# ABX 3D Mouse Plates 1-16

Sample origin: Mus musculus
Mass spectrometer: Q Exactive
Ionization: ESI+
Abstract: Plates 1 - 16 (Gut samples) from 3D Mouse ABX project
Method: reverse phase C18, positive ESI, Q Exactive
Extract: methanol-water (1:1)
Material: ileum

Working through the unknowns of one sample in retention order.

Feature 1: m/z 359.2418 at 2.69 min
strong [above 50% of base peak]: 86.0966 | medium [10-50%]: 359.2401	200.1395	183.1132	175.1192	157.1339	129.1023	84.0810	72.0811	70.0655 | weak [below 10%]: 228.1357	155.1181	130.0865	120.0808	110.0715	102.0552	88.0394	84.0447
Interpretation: Likely formula C15H30N6O4 ([M+H]+, ion C15H31N6O4+).
Fragment ions: m/z 70.0655 C4H8N+; m/z 72.0811 C4H10N+; m/z 84.0447 C4H6NO+; m/z 84.0810 C5H10N+; m/z 86.0966 C5H12N+; m/z 88.0394 C3H6NO2+; m/z 102.0552 C4H8NO2+; m/z 110.0715 C5H8N3+; m/z 120.0808 C8H10N+; m/z 129.1023 C6H13N2O+; m/z 130.0865 C6H12NO2+; m/z 155.1181 C8H15N2O+; m/z 157.1339 C8H17N2O+; m/z 175.1192 C6H15N4O2+; m/z 183.1132 C9H15N2O2+; m/z 200.1395 C9H18N3O2+; m/z 359.2401 precursor

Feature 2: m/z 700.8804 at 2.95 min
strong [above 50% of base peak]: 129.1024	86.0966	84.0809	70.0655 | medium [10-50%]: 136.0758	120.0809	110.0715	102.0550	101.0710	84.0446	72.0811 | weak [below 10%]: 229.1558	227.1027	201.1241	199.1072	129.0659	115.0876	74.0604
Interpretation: Small ions: 136.0758 C8H10NO+, 129.1024 C6H13N2O+, 129.0659 C5H9N2O2+, 120.0809 C8H10N+, 110.0715 C5H8N3+, 102.0550 C4H8NO2+, 101.0710 C4H9N2O+, 86.0966 C5H12N+, 84.0809 C5H10N+, 84.0446 C4H6NO+, 74.0604 C3H8NO+, 72.0811 C4H10N+, 70.0655 C4H8N+. Commonly read as 136.0758 (tyrosine immonium), 120.0809 (phenylalanine immonium), 110.0715 (histidine immonium), though other structures fit.

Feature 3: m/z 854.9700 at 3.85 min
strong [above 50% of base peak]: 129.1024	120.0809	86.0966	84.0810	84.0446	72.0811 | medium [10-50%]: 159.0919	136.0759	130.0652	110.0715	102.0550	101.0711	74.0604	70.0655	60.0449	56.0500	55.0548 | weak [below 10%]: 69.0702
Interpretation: Small ions: 159.0919 C10H11N2+, 136.0759 C8H10NO+, 130.0652 C9H8N+, 129.1024 C6H13N2O+, 120.0809 C8H10N+, 110.0715 C5H8N3+, 102.0550 C4H8NO2+, 101.0711 C4H9N2O+, 86.0966 C5H12N+, 84.0810 C5H10N+, 84.0446 C4H6NO+, 74.0604 C3H8NO+, 72.0811 C4H10N+, 70.0655 C4H8N+, 69.0702 C5H9+, 60.0449 C2H6NO+, 56.0500 C3H6N+, 55.0548 C4H7+. Commonly read as 159.0919 (tryptophan immonium), 136.0759 (tyrosine immonium), 120.0809 (phenylalanine immonium), though other structures fit.

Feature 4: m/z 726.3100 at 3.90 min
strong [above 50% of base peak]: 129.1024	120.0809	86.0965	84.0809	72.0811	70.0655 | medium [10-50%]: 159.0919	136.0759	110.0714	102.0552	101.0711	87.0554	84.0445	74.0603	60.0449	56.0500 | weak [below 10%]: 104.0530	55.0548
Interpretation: Small ions: 159.0919 C10H11N2+, 136.0759 C8H10NO+, 129.1024 C6H13N2O+, 120.0809 C8H10N+, 110.0714 C5H8N3+, 102.0552 C4H8NO2+, 101.0711 C4H9N2O+, 87.0554 C3H7N2O+, 86.0965 C5H12N+, 84.0809 C5H10N+, 84.0445 C4H6NO+, 74.0603 C3H8NO+, 72.0811 C4H10N+, 70.0655 C4H8N+, 60.0449 C2H6NO+, 56.0500 C3H6N+, 55.0548 C4H7+. Commonly read as 136.0759 (tyrosine immonium), 120.0809 (phenylalanine immonium), 110.0714 (histidine immonium), though other structures fit.

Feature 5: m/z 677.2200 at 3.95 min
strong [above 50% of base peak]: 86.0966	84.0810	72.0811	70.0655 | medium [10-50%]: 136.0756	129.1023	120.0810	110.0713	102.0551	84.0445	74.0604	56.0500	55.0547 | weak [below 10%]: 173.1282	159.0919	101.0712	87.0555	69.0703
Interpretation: Small ions: 159.0919 C10H11N2+, 129.1023 C6H13N2O+, 120.0810 C8H10N+, 110.0713 C5H8N3+, 102.0551 C4H8NO2+, 101.0712 C4H9N2O+, 87.0555 C3H7N2O+, 86.0966 C5H12N+, 84.0810 C5H10N+, 84.0445 C4H6NO+, 74.0604 C3H8NO+, 72.0811 C4H10N+, 70.0655 C4H8N+, 56.0500 C3H6N+, 55.0547 C4H7+. Commonly read as 120.0810 (phenylalanine immonium), 110.0713 (histidine immonium), 86.0966 (leucine or isoleucine immonium), though other structures fit. Tentative formulas, best first: C31H37N2O15+ (95% of fragment height).

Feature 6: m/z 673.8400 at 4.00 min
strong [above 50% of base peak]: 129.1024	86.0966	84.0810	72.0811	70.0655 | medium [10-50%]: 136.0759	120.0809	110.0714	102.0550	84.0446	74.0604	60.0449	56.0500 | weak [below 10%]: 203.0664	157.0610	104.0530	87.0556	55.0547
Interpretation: Small ions: 157.0610 C6H9N2O3+, 136.0759 C8H10NO+, 129.1024 C6H13N2O+, 120.0809 C8H10N+, 110.0714 C5H8N3+, 102.0550 C4H8NO2+, 87.0556 C3H7N2O+, 86.0966 C5H12N+, 84.0810 C5H10N+, 84.0446 C4H6NO+, 74.0604 C3H8NO+, 72.0811 C4H10N+, 70.0655 C4H8N+, 60.0449 C2H6NO+, 56.0500 C3H6N+, 55.0547 C4H7+. Commonly read as 136.0759 (tyrosine immonium), 120.0809 (phenylalanine immonium), 110.0714 (histidine immonium), though other structures fit.

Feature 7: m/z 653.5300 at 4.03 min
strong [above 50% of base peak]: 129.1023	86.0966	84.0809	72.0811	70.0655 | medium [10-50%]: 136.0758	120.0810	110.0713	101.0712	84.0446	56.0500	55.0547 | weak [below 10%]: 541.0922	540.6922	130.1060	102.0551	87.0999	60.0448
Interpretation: Small ions: 136.0758 C8H10NO+, 129.1023 C6H13N2O+, 120.0810 C8H10N+, 110.0713 C5H8N3+, 102.0551 C4H8NO2+, 101.0712 C4H9N2O+, 86.0966 C5H12N+, 84.0809 C5H10N+, 84.0446 C4H6NO+, 72.0811 C4H10N+, 70.0655 C4H8N+, 60.0448 C2H6NO+, 56.0500 C3H6N+, 55.0547 C4H7+. Commonly read as 136.0758 (tyrosine immonium), 120.0810 (phenylalanine immonium), 110.0713 (histidine immonium), though other structures fit.

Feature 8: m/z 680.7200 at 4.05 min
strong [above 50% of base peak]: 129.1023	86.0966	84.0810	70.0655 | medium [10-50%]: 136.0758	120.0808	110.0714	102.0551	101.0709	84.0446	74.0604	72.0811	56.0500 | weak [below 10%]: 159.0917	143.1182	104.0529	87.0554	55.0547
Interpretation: Small ions: 159.0917 C10H11N2+, 143.1182 C7H15N2O+, 136.0758 C8H10NO+, 129.1023 C6H13N2O+, 120.0808 C8H10N+, 110.0714 C5H8N3+, 102.0551 C4H8NO2+, 101.0709 C4H9N2O+, 87.0554 C3H7N2O+, 86.0966 C5H12N+, 84.0810 C5H10N+, 84.0446 C4H6NO+, 74.0604 C3H8NO+, 72.0811 C4H10N+, 70.0655 C4H8N+, 56.0500 C3H6N+, 55.0547 C4H7+. Commonly read as 136.0758 (tyrosine immonium), 120.0808 (phenylalanine immonium), 110.0714 (histidine immonium), though other structures fit.

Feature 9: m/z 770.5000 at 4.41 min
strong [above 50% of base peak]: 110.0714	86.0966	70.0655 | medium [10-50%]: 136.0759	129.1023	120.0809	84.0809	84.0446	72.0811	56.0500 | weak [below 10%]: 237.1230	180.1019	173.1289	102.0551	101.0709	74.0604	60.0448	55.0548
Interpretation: Small ions: 173.1289 C8H17N2O2+, 136.0759 C8H10NO+, 129.1023 C6H13N2O+, 120.0809 C8H10N+, 110.0714 C5H8N3+, 102.0551 C4H8NO2+, 101.0709 C4H9N2O+, 86.0966 C5H12N+, 84.0809 C5H10N+, 84.0446 C4H6NO+, 74.0604 C3H8NO+, 72.0811 C4H10N+, 70.0655 C4H8N+, 60.0448 C2H6NO+, 56.0500 C3H6N+, 55.0548 C4H7+. Commonly read as 136.0759 (tyrosine immonium), 120.0809 (phenylalanine immonium), 110.0714 (histidine immonium), though other structures fit.

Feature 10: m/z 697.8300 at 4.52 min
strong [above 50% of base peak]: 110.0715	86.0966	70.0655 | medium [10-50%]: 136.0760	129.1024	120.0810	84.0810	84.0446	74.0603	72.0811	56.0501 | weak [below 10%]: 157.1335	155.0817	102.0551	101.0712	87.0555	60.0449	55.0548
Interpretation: Small ions: 155.0817 C7H11N2O2+, 136.0760 C8H10NO+, 129.1024 C6H13N2O+, 120.0810 C8H10N+, 110.0715 C5H8N3+, 102.0551 C4H8NO2+, 101.0712 C4H9N2O+, 87.0555 C3H7N2O+, 86.0966 C5H12N+, 84.0810 C5H10N+, 84.0446 C4H6NO+, 74.0603 C3H8NO+, 72.0811 C4H10N+, 70.0655 C4H8N+, 60.0449 C2H6NO+, 56.0501 C3H6N+, 55.0548 C4H7+. Commonly read as 136.0760 (tyrosine immonium), 120.0810 (phenylalanine immonium), 110.0715 (histidine immonium), though other structures fit.

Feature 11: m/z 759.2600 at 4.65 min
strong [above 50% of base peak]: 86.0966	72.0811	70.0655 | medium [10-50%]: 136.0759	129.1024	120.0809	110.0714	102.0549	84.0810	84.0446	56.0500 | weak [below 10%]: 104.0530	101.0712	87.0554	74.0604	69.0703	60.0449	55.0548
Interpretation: Small ions: 136.0759 C8H10NO+, 129.1024 C6H13N2O+, 120.0809 C8H10N+, 110.0714 C5H8N3+, 102.0549 C4H8NO2+, 101.0712 C4H9N2O+, 87.0554 C3H7N2O+, 86.0966 C5H12N+, 84.0810 C5H10N+, 84.0446 C4H6NO+, 74.0604 C3H8NO+, 72.0811 C4H10N+, 70.0655 C4H8N+, 69.0703 C5H9+, 60.0449 C2H6NO+, 56.0500 C3H6N+, 55.0548 C4H7+. Commonly read as 136.0759 (tyrosine immonium), 120.0809 (phenylalanine immonium), 110.0714 (histidine immonium), though other structures fit.

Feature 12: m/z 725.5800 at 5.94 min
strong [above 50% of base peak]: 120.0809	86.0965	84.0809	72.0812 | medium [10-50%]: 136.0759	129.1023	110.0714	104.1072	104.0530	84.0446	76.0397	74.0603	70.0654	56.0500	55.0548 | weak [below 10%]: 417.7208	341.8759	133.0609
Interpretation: Small ions: 136.0759 C8H10NO+, 129.1023 C6H13N2O+, 120.0809 C8H10N+, 110.0714 C5H8N3+, 104.1072 C5H14NO+, 86.0965 C5H12N+, 84.0809 C5H10N+, 84.0446 C4H6NO+, 76.0397 C2H6NO2+, 74.0603 C3H8NO+, 72.0812 C4H10N+, 70.0654 C4H8N+, 56.0500 C3H6N+, 55.0548 C4H7+. Commonly read as 136.0759 (tyrosine immonium), 120.0809 (phenylalanine immonium), 110.0714 (histidine immonium), though other structures fit.

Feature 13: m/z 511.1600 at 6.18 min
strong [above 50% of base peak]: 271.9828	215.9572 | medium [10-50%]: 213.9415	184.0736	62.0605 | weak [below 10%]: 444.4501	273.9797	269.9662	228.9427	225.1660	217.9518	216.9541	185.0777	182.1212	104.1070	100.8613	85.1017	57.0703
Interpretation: Small ions: 104.1070 C5H14NO+, 85.1017 C6H13+, 62.0605 C2H8NO+, 57.0703 C4H9+.

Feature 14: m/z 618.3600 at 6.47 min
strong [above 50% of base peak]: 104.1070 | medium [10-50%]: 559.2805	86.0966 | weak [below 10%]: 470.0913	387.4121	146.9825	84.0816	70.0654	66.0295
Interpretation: Small ions: 104.1070 C5H14NO+, 86.0966 C5H12N+, 84.0816 C5H10N+, 70.0654 C4H8N+. Commonly read as 104.1070 (choline), 86.0966 (leucine or isoleucine immonium), though other structures fit.

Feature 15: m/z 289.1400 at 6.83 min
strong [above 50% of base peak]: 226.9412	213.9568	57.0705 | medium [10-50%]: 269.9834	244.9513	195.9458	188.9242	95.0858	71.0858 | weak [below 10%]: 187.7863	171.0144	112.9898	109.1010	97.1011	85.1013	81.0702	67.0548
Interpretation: Small ions: 109.1010 C8H13+, 97.1011 C7H13+, 95.0858 C7H11+, 85.1013 C6H13+, 81.0702 C6H9+, 71.0858 C5H11+, 67.0548 C5H7+, 57.0705 C4H9+.
